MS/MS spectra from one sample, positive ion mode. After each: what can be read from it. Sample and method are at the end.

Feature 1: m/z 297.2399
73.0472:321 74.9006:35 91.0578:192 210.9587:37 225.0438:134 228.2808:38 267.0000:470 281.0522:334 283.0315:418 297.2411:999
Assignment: Ion formula C16H34NaO3+; adduct and structure open. This ion alone may not settle the call. Some main peaks are unassigned, so the spectrum may be mixed. The spectrum may be mixed. Elutes at 0.5 min. Energy setting: 35.

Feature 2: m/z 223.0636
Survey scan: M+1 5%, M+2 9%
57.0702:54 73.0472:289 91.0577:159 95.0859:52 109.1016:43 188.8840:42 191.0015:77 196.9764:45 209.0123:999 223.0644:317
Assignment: Reads as metal adduct ion. (p = 0.55). Elutes at 0.5 min. Energy setting: 35.

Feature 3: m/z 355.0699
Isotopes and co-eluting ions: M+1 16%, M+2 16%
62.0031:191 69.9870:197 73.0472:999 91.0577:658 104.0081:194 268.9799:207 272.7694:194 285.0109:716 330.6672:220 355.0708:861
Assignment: Reads as siloxane background ion. (p = 0.95). Elutes at 0.5 min. Energy setting: 35.

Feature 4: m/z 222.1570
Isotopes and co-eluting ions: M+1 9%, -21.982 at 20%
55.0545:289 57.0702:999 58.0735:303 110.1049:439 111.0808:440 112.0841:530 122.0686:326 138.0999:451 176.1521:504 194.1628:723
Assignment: Ion formula C14H21O2+; adduct and structure open. What was isolated is the M+1 isotope of that ion. Elutes at 0.4 min. Energy setting: 35.

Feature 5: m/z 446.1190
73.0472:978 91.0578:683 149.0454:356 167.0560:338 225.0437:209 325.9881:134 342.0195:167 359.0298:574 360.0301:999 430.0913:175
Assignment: Reads as siloxane background ion. (p = 0.95). Elutes at 0.5 min. Energy setting: 35.

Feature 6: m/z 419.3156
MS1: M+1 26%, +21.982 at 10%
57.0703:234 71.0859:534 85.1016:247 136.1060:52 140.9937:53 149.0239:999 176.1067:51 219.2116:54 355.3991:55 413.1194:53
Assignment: Ranked ion formulas (unconfirmed): C26H43O4+, score 0.87. The first would be C26H42O4 as [M+H]+. If C26H43O4+: main product ions: 219.2116 C16H27+, 149.0239 C8H5O3+, 85.1016 C6H13+, 71.0859 C5H11+, 57.0703 C4H9+. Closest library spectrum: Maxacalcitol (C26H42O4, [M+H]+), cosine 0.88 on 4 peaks; too weak to name it. Elutes at 0.5 min. Energy setting: 35.

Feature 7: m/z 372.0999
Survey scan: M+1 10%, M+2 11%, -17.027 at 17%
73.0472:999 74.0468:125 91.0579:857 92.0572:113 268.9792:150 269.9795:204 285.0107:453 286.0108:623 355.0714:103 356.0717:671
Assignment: Reads as metal adduct ion. This scan alone may not settle the call. (p = 0.91). Elutes at 0.5 min. Energy setting: 35.

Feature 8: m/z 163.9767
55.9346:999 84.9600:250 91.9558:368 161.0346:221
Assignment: Reads as inorganic or metal-containing ion. This scan alone may not settle the call. (p = 0.78). Elutes at 0.4 min. Energy setting: 35.

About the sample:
Organism or sample type: Vibrio cholerae
Acquired on: Thermo Fusion Orbitrap
Study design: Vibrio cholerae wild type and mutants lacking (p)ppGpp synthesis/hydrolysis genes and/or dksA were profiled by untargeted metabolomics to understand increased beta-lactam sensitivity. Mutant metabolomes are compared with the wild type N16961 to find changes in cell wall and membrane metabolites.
Material: bacterial cells
Strain: N16961 background
Method: rp pos
Sample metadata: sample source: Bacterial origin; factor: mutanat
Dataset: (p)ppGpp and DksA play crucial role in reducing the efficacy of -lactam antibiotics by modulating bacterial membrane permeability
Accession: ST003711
